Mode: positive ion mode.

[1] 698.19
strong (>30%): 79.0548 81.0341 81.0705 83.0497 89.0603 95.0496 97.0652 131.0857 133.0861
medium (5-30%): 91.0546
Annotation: Small ions: 131.0857 C10H11+, 97.0652 C6H9O+, 95.0496 C6H7O+, 91.0546 C7H7+, 89.0603 C4H9O2+, 83.0497 C5H7O+, 81.0705 C6H9+, 81.0341 C5H5O+, 79.0548 C6H7+. No confident formula. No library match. RT 4.4 min.

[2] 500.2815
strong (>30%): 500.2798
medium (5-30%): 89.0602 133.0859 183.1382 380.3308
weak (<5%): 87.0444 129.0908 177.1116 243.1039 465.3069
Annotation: Small ions: 89.0602 C4H9O2+, 87.0444 C4H7O2+. No confident formula. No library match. RT 4.5 min.

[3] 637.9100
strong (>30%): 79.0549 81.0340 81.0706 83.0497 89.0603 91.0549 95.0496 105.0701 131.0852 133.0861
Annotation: Small ions: 131.0852 C10H11+, 105.0701 C8H9+, 95.0496 C6H7O+, 91.0549 C7H7+, 89.0603 C4H9O2+, 83.0497 C5H7O+, 81.0706 C6H9+, 81.0340 C5H5O+, 79.0549 C6H7+. No confident formula. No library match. RT 4.4 min.

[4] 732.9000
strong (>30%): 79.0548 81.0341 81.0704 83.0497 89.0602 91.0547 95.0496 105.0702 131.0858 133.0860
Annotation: Small ions: 131.0858 C10H11+, 105.0702 C8H9+, 95.0496 C6H7O+, 91.0547 C7H7+, 89.0602 C4H9O2+, 83.0497 C5H7O+, 81.0704 C6H9+, 81.0341 C5H5O+, 79.0548 C6H7+. No confident formula. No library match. RT 4.5 min.

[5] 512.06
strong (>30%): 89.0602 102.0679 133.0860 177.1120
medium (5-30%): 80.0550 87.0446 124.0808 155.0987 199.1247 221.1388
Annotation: Small ions: 89.0602 C4H9O2+, 87.0446 C4H7O2+. No confident formula. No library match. RT 4.4 min.

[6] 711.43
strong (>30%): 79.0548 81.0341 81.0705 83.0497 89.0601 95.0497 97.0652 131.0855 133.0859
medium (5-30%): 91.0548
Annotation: Small ions: 131.0855 C10H11+, 97.0652 C6H9O+, 95.0497 C6H7O+, 91.0548 C7H7+, 89.0601 C4H9O2+, 83.0497 C5H7O+, 81.0705 C6H9+, 81.0341 C5H5O+, 79.0548 C6H7+. No confident formula. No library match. RT 4.5 min.

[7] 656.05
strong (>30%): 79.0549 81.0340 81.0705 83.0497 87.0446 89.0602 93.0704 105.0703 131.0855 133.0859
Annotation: Small ions: 131.0855 C10H11+, 105.0703 C8H9+, 93.0704 C7H9+, 89.0602 C4H9O2+, 87.0446 C4H7O2+, 83.0497 C5H7O+, 81.0705 C6H9+, 81.0340 C5H5O+, 79.0549 C6H7+. No confident formula. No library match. RT 4.6 min.

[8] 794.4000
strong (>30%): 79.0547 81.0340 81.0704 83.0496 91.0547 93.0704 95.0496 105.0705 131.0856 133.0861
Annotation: Small ions: 131.0856 C10H11+, 105.0705 C8H9+, 95.0496 C6H7O+, 93.0704 C7H9+, 91.0547 C7H7+, 83.0496 C5H7O+, 81.0704 C6H9+, 81.0340 C5H5O+, 79.0547 C6H7+. No confident formula. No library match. RT 4.5 min.

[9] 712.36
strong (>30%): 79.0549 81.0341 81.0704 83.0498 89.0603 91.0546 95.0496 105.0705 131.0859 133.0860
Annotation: Small ions: 131.0859 C10H11+, 105.0705 C8H9+, 95.0496 C6H7O+, 91.0546 C7H7+, 89.0603 C4H9O2+, 83.0498 C5H7O+, 81.0704 C6H9+, 81.0341 C5H5O+, 79.0549 C6H7+. No confident formula. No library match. RT 4.4 min.

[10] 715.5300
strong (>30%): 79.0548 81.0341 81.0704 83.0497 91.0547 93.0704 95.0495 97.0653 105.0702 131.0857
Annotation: Small ions: 131.0857 C10H11+, 105.0702 C8H9+, 97.0653 C6H9O+, 95.0495 C6H7O+, 93.0704 C7H9+, 91.0547 C7H7+, 83.0497 C5H7O+, 81.0704 C6H9+, 81.0341 C5H5O+, 79.0548 C6H7+. No confident formula. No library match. RT 4.5 min.

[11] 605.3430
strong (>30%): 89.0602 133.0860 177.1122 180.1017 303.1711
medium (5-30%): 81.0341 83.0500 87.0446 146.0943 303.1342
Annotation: Small ions: 89.0602 C4H9O2+, 87.0446 C4H7O2+, 81.0341 C5H5O+. No confident formula. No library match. RT 4.5 min.

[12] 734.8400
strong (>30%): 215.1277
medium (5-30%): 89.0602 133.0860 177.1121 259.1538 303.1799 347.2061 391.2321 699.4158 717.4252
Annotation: Small ions: 89.0602 C4H9O2+. No confident formula. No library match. RT 4.5 min.

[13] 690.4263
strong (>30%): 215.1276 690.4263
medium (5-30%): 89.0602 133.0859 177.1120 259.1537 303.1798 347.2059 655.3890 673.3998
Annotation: Small ions: 89.0602 C4H9O2+. No confident formula. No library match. RT 4.5 min.

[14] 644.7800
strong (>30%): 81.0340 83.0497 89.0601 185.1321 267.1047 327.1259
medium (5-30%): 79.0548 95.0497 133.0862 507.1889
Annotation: Small ions: 95.0497 C6H7O+, 89.0601 C4H9O2+, 83.0497 C5H7O+, 81.0340 C5H5O+, 79.0548 C6H7+. No confident formula. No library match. RT 4.5 min.

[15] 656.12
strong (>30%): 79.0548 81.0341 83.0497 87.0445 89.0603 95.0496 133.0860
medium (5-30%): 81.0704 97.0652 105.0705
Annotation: Small ions: 105.0705 C8H9+, 97.0652 C6H9O+, 95.0496 C6H7O+, 89.0603 C4H9O2+, 87.0445 C4H7O2+, 83.0497 C5H7O+, 81.0704 C6H9+, 81.0341 C5H5O+, 79.0548 C6H7+. No confident formula. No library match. RT 4.6 min.

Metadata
Sample origin: Homo sapiens
Instrument: Q Exactive
Method: Q Exactive
Material: feces
Project: AMG SeedGrant
Accession: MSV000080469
